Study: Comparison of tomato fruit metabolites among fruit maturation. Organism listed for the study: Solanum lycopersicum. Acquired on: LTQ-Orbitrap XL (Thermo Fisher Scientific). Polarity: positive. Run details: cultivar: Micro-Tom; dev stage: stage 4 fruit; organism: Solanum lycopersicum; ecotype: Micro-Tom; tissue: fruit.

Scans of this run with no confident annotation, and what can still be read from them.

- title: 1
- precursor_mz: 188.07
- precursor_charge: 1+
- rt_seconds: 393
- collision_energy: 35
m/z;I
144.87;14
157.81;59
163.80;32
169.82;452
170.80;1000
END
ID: Tentative composition C11H10NO2+. This spectrum alone may not be enough to confirm it.

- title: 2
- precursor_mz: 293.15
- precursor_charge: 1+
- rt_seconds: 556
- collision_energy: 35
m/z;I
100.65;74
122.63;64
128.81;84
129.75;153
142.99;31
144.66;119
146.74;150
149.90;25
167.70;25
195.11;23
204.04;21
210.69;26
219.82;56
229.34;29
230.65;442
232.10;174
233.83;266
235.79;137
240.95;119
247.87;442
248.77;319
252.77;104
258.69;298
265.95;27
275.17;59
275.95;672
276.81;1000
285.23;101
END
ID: Tentative composition C13H22N2NaO4+. This spectrum alone may not be enough to confirm it.

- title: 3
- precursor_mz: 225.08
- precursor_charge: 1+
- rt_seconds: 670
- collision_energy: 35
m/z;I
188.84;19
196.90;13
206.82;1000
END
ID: Tentative composition C11H13O5+. This spectrum alone may not be enough to confirm it.

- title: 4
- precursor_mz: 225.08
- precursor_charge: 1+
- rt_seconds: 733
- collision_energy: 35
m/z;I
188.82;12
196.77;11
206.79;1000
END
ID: Tentative composition C11H13O5+. This spectrum alone may not be enough to confirm it.

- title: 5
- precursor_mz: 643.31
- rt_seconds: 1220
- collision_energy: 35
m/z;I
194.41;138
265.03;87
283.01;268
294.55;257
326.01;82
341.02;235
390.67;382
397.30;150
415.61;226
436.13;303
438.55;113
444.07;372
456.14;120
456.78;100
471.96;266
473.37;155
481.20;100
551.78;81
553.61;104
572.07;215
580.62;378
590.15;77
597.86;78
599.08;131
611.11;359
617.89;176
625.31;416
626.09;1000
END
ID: Likely multiply charged ion. This ion alone may not settle the call.

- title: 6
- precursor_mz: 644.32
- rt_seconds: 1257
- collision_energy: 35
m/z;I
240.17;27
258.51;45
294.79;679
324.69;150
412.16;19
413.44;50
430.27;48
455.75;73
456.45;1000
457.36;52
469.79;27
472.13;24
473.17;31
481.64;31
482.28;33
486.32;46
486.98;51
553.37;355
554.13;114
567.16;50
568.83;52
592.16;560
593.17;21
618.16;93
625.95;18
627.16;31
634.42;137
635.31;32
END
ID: Likely multiply charged ion. This ion alone may not settle the call.

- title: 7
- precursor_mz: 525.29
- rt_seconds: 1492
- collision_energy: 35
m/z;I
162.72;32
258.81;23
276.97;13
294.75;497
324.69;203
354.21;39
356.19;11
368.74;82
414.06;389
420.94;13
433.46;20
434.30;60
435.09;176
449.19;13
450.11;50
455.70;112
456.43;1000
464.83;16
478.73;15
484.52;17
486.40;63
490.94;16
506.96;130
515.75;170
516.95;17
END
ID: Likely multiply charged ion. This ion alone may not settle the call.

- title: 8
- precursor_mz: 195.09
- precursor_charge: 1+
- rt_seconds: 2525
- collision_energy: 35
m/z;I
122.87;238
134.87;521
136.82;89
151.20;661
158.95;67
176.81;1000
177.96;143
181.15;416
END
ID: Tentative composition C8H11N4O2+. This spectrum alone may not be enough to confirm it.
